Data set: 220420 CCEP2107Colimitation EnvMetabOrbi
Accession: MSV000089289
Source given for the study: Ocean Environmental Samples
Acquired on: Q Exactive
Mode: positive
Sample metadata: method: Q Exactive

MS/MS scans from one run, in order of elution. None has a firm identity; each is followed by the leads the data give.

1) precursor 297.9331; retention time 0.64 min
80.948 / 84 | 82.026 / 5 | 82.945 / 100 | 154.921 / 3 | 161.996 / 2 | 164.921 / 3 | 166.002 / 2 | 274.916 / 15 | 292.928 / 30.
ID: Reads as inorganic or metal-containing ion.

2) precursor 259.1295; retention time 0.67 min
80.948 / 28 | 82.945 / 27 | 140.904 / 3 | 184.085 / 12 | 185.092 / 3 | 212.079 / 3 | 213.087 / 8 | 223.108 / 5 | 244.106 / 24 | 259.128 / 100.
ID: Fragment formulas: 223.108 C11H15N2O3+, 213.087 C9H13N2O4+, 185.092 C8H13N2O3+. Likely formula C11H18N2O5 ([M+H]+, ion C11H19N2O5+).

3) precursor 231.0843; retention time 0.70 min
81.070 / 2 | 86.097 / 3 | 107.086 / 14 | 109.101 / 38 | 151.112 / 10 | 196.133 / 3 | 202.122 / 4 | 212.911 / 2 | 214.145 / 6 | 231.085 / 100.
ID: Likely formula C8H16O6 ([M+Na]+, ion C8H16NaO6+). A better scan would help confirm this.
